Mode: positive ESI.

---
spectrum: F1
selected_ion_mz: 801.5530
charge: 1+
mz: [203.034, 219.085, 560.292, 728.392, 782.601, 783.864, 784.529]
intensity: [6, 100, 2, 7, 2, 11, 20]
annotation: ["C11H7O4+", null, null, null, null, null, "C48H70N3O6+"]
Assignment: Ion C48H73N4O6+, likely [M+NH4]+ of C48H69N3O6; structure open. This ion alone may not settle the call. Eluted at 46.5 min.

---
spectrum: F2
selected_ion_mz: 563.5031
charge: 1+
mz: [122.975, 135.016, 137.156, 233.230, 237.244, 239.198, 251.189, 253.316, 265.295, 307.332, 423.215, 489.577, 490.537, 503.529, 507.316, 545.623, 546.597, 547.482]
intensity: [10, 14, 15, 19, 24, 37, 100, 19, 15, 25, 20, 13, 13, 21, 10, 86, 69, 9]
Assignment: Composition C36H67O4+; not identified further. This scan alone may not settle the call. Eluted at 46.5 min.

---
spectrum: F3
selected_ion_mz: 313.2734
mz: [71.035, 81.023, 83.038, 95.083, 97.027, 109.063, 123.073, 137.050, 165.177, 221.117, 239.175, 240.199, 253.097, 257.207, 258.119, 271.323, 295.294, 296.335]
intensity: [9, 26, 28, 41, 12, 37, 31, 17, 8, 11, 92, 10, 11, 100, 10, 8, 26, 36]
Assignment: Composition C19H37O3+; not identified further. This scan alone may not settle the call. Some main peaks are unassigned, so the spectrum may be mixed. Eluted at 46.6 min.

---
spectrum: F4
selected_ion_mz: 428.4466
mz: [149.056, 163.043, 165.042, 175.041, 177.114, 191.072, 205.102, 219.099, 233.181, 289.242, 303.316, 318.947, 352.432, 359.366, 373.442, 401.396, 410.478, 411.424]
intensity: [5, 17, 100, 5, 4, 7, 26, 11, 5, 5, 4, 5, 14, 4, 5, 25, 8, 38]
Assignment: Composition C27H58NO2+; not identified further. This scan alone may not settle the call. Eluted at 46.7 min.

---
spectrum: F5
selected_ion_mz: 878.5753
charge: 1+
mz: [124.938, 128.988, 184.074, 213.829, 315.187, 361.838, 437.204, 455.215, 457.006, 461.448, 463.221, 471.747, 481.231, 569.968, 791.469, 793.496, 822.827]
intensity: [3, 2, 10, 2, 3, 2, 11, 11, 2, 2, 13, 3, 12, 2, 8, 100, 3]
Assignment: Best ion formula, uncertain: C45H85NO13P+. This ion alone may not settle the call. Eluted at 46.7 min.

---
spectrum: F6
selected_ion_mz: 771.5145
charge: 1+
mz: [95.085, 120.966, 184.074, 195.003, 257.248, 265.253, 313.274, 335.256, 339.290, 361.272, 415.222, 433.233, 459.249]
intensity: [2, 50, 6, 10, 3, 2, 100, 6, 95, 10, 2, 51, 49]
annotation: [null, null, null, "C3H9NaO6P+", null, null, "C19H37O3+", "C19H36NaO3+", "C21H39O3+", "C21H38NaO3+", null, "C19H39NaO7P+", "C21H41NaO7P+"]
Assignment: Best ion formula, uncertain: C40H77NaO10P+. Eluted at 46.8 min.

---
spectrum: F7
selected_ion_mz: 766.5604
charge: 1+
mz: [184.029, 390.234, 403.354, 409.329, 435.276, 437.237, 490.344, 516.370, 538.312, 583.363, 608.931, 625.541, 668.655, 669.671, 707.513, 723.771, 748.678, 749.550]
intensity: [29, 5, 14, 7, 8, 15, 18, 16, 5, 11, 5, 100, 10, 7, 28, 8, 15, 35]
annotation: ["C8H9O3P+•", null, null, null, null, null, null, null, null, "C28H56O10P+", null, "C38H73O6+", null, null, null, null, null, null]
Assignment: Best ion formula, uncertain: C40H81NO10P+. This scan alone may not settle the call. Eluted at 46.9 min.

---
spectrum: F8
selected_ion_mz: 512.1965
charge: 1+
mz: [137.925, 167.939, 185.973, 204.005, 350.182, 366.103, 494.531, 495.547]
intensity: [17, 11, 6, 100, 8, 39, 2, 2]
annotation: [null, null, null, null, "C15H28NO8+", "C13H20NO11+", null, null]
Assignment: [M+H-H2O]+ of C20H35NO15; a weak lead is globo-H, CC(=O)NC1C(O)OC(CO)C(O)C1OC1OC(CO)C(O)C(O)C1OC1OC(C)C(O)C(O)C1O or something close to it. Class: Organooxygen compounds. This scan alone may not settle the call. Eluted at 47.0 min.
Candidates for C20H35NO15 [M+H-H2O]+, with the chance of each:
globo-H, CC(=O)NC1C(O)OC(CO)C(O)C1OC1OC(CO)C(O)C(O)C1OC1OC(C)C(O)C(O)C1O, p=0.28
Glycan Le-X Trisaccharide, CC(=O)NC1C(O)OC(CO)C(OC2OC(CO)C(O)C(O)C2O)C1OC1OC(C)C(O)C(O)C1O, p=0.07
Glycan Le-A Trisaccharide, CC(=O)NC1C(O)OC(CO)C(OC2OC(C)C(O)C(O)C2O)C1OC1OC(CO)C(O)C(O)C1O, p=0.05
other, p=0.60

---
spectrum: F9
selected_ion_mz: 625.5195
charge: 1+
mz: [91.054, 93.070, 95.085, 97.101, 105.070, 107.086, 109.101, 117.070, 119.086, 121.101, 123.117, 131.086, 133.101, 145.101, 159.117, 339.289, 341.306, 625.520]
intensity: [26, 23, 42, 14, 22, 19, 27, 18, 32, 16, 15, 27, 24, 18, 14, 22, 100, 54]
annotation: ["C7H7+", "C7H9+", "C7H11+", "C7H13+", "C8H9+", "C8H11+", "C8H13+", "C9H9+", "C9H11+", "C9H13+", "C9H15+", "C10H11+", "C10H13+", "C11H13+", "C12H15+", "C21H39O3+", "C21H41O3+", "C41H69O4+ precursor"]
Assignment: Best ion formula, uncertain: C41H69O4+. Eluted at 47.1 min.

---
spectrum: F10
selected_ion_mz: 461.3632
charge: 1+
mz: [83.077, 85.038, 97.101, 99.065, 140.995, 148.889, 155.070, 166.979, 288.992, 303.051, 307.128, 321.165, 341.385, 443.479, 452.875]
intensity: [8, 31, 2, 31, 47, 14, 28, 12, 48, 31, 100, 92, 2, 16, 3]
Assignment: Best ion formula, uncertain: C29H49O4+. This scan alone may not settle the call. Some main peaks are unassigned, so the spectrum may be mixed. Eluted at 47.2 min.

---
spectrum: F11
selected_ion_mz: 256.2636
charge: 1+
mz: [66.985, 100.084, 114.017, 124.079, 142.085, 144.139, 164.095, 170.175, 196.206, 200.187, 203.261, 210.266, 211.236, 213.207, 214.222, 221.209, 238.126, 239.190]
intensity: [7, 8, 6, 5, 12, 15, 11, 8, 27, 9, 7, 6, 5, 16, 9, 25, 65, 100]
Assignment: Best ion formula, uncertain: C16H34NO+. Eluted at 47.3 min.

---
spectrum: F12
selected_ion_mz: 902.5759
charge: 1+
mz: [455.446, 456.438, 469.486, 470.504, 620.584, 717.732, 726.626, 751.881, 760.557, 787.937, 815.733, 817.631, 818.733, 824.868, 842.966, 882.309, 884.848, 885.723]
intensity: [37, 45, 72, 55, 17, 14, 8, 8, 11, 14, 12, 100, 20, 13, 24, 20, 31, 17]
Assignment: Best ion formula, uncertain: C47H85NO13P+. This scan alone may not settle the call. Eluted at 47.3 min.

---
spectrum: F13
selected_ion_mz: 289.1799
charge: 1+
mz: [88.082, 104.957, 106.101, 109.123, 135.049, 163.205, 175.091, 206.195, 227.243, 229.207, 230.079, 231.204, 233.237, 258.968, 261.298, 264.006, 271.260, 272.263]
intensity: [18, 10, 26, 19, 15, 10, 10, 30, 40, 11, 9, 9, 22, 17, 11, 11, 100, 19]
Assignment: Best ion formula, uncertain: C18H25O3+. This scan alone may not settle the call. Some main peaks are unassigned, so the spectrum may be mixed. Eluted at 47.4 min.

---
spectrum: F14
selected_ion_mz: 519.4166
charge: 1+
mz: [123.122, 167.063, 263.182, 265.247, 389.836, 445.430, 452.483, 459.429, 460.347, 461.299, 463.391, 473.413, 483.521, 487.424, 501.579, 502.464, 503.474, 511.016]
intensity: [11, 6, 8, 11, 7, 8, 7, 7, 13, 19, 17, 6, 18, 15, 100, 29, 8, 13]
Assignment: Best ion formula, uncertain: C31H55N2O4+. This scan alone may not settle the call. Some main peaks are unassigned, so the spectrum may be mixed. Eluted at 47.5 min.

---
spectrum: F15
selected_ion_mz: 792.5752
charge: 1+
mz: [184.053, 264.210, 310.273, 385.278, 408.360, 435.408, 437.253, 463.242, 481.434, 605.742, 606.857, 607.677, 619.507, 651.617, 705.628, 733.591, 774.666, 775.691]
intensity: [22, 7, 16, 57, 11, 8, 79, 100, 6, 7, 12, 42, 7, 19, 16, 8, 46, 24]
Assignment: Best ion formula, uncertain: C42H83NO10P+. Eluted at 47.5 min.

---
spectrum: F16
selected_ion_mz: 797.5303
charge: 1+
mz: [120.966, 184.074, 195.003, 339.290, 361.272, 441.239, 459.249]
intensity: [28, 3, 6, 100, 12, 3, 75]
annotation: [null, null, "C3H9NaO6P+", "C21H39O3+", "C21H38NaO3+", null, "C21H41NaO7P+"]
Assignment: Best ion formula, uncertain: C42H79NaO10P+. Eluted at 47.5 min.

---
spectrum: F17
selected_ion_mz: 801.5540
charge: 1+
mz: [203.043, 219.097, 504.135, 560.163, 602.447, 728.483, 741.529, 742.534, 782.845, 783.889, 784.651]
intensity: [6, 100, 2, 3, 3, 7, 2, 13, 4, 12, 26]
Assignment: Best ion formula, uncertain: C48H73N4O6+. This ion alone may not settle the call. Eluted at 47.6 min.

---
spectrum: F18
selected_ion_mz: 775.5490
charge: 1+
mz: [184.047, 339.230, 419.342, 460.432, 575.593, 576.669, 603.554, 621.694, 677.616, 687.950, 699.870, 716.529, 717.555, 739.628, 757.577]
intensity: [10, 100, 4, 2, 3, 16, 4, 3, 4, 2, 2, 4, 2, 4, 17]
annotation: [null, "C16H36O5P+", null, null, null, null, "C36H75O6+", null, null, null, null, null, null, null, null]
Assignment: Best ion formula, uncertain: C42H80O10P+. This scan alone may not settle the call. Eluted at 47.6 min.

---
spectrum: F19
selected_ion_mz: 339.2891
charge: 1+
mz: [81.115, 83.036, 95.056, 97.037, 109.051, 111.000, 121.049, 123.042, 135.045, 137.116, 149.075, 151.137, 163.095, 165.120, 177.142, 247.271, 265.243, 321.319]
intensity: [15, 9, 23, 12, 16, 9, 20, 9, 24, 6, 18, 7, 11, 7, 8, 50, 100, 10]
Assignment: Best ion formula, uncertain: C21H39O3+. This scan alone may not settle the call. Some main peaks are unassigned, so the spectrum may be mixed. Eluted at 47.6 min.

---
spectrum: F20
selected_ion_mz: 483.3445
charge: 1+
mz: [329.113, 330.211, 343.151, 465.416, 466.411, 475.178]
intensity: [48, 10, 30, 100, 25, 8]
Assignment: Composition C29H48NaO4+; not identified further. This scan alone may not settle the call. Eluted at 47.7 min.

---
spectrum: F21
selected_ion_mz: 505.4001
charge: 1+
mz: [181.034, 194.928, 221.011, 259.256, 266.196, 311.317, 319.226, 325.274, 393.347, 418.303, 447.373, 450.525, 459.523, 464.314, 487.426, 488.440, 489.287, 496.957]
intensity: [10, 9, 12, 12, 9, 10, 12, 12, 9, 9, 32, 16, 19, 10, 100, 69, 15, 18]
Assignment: Best ion formula, uncertain: C30H53N2O4+. This scan alone may not settle the call. Eluted at 47.8 min.

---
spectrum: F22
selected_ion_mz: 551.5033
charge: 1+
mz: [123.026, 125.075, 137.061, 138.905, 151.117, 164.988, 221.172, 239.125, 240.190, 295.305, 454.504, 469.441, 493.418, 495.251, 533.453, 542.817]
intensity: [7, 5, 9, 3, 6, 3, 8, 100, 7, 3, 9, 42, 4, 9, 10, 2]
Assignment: Best ion formula, uncertain: C35H67O4+. Eluted at 47.8 min.

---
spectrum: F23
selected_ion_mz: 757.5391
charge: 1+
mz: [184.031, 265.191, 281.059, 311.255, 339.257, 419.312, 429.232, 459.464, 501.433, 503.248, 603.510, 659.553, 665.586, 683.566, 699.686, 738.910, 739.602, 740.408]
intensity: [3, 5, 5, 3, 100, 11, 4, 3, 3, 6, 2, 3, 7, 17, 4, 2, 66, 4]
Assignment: Best ion formula, uncertain: C42H78O9P+. This scan alone may not settle the call. Some main peaks are unassigned, so the spectrum may be mixed. Eluted at 47.9 min.

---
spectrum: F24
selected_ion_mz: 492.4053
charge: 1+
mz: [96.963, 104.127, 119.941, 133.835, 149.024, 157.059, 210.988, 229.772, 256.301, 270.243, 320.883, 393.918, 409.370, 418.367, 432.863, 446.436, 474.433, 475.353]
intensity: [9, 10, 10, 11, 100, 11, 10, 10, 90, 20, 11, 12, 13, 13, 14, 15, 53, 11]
annotation: [null, null, null, null, "C8H5O3+", null, null, null, "C17H38N+", "C16H32NO2+", null, null, "C29H47N+•", "C27H48NO2+", null, null, null, null]
Assignment: Best ion formula, uncertain: C30H54NO4+. This scan alone may not settle the call. Eluted at 48.0 min.

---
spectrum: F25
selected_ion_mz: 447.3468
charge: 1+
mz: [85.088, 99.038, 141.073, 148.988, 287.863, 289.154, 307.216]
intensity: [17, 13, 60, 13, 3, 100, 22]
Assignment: Best ion formula, uncertain: C28H47O4+. This scan alone may not settle the call. Some main peaks are unassigned, so the spectrum may be mixed. Eluted at 48.1 min.

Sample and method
Source: Homo sapiens
Instrument: LTQ Orbitrap Velos
Sample metadata: material: Calu-3 2B4 cells; treatment: mock infection; time: 7 hours; method: lipidomics, positive mode
Title: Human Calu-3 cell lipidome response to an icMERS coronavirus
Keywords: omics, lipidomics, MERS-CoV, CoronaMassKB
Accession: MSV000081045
